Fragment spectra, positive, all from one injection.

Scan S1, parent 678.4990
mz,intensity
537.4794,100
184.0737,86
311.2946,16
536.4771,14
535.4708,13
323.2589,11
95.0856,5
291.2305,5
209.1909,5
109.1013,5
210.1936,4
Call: Tentative composition C36H71NO8P+. What was isolated is the M+2 isotope of that ion. Confidence 0.60. It comes off at 18.1 min.

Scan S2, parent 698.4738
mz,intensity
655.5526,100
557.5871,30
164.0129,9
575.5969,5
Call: Tentative composition C36H70NNaO8P+. Some main peaks are unassigned, so the spectrum may be mixed. It comes off at 18.1 min.

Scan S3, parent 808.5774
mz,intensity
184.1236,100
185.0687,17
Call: Tentative composition C46H81NO8P+. What was isolated is the M+2 isotope of that ion. It comes off at 18.2 min.

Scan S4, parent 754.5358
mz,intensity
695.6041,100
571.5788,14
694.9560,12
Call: Tentative composition C40H78NNaO8P+. Some main peaks are unassigned, so the spectrum may be mixed. It comes off at 18.6 min.

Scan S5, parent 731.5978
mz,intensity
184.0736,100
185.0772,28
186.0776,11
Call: A weak lead: SM 36:2;O2, C41H81N2O6P, [M+H]+. What was isolated is the M+2 isotope of that ion. Confidence 0.55. It comes off at 18.6 min.

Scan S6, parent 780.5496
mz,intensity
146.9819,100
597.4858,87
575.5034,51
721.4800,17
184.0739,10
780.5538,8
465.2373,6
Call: Ion C42H80NNaO8P+, likely [M+Na]+ of C42H80NO8P; structure open. Class: Glycerophospholipids. Confidence 0.83. It comes off at 19.1 min.
Fragment ions: 146.9819: C2H5NaO4P+ | 465.2373: C23H39NaO6P+ | 721.4800: C39H71NaO8P+ (loss of C3H9N) | 780.5538: C42H80NNaO8P+ (precursor)

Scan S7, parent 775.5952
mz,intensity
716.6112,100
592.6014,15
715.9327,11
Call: Tentative composition C42H84N2O8P+. It comes off at 19.4 min.

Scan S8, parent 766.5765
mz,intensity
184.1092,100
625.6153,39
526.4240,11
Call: Tentative composition C44H81NO7P+. This scan alone may not settle the call. Confidence 0.72. It comes off at 19.6 min.
Fragment ions: 184.1092: C6H19NO3P+

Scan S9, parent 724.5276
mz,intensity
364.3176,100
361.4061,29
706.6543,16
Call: Ion formula C41H75NO7P+; adduct and structure open. This scan alone may not settle the call. It comes off at 20.2 min.

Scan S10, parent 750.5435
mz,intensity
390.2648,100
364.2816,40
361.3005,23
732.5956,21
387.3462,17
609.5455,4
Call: Tentative composition C43H77NO7P+. Class: Glycerophospholipids. This scan alone may not settle the call. Confidence 0.79. It comes off at 20.3 min.
Fragment ions: 387.3462: C23H47O4+ | 390.2648: C23H36NO4+

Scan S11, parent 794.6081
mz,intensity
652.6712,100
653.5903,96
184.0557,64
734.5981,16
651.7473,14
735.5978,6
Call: Tentative composition C46H85NO7P+. This scan alone may not settle the call. Some main peaks are unassigned, so the spectrum may be mixed. It comes off at 20.8 min.

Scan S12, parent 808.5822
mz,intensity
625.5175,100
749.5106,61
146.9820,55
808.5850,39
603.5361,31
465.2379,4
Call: Tentative composition C44H84NNaO8P+. Class: Glycerophospholipids. Confidence 0.64. It comes off at 20.9 min.
Fragment ions: 146.9820: C2H5NaO4P+ | 465.2379: C23H39NaO6P+ | 603.5361: C39H71O4+ | 749.5106: C41H75NaO8P+ (loss of C3H9N) | 808.5850: C44H84NNaO8P+ (precursor)

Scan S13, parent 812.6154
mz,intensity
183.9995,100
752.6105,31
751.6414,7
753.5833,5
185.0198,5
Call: Tentative composition C46H87NO8P+. This scan alone may not settle the call. It comes off at 20.9 min.

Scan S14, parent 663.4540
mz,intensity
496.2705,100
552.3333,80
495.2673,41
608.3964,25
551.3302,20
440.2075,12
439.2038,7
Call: Likely Tris(2,4-di-tert-butylphenyl)phosphate, CC(C)(C)c1ccc(OP(=O)(Oc2ccc(C(C)(C)C)cc2C(C)(C)C)Oc2ccc(C(C)(C)C)cc2C(C)(C)C)c(C(C)(C)C)c1 (C42H63O4P, [M+H]+). It comes off at 21.1 min.

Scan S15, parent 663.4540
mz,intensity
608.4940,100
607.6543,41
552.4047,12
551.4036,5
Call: Ion formula C42H64O4P+; adduct and structure open. This scan alone may not settle the call. Some main peaks are unassigned, so the spectrum may be mixed. It comes off at 21.1 min.

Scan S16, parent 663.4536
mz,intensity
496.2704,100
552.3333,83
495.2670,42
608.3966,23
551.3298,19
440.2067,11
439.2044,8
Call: Likely Tris(2,4-di-tert-butylphenyl)phosphate, CC(C)(C)c1ccc(OP(=O)(Oc2ccc(C(C)(C)C)cc2C(C)(C)C)Oc2ccc(C(C)(C)C)cc2C(C)(C)C)c(C(C)(C)C)c1 (C42H63O4P, [M+H]+). It comes off at 21.3 min.

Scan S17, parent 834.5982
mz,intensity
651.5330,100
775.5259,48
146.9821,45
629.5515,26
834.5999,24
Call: Tentative composition C46H86NNaO8P+. Class: Glycerophospholipids. Confidence 0.59. It comes off at 21.3 min.
Fragment ions: 146.9821: C2H5NaO4P+ | 629.5515: C41H73O4+ | 775.5259: C43H77NaO8P+ (loss of C3H9N) | 834.5999: C46H86NNaO8P+ (precursor)

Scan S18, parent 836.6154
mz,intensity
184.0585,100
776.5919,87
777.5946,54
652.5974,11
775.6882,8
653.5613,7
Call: Tentative composition C48H87NO8P+. This scan alone may not settle the call. It comes off at 21.5 min.

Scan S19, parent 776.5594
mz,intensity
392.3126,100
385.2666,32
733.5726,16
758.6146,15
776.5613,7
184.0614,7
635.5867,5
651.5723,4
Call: Tentative composition C45H79NO7P+. It comes off at 21.7 min.

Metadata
Organism or sample type: Homo sapiens
MS platform: LTQ Velos ETD
Run details: material: blood plasma; clinical group: reference population, no known metabolic disease; method: LC-MS/MS lipidomics positive mode
Data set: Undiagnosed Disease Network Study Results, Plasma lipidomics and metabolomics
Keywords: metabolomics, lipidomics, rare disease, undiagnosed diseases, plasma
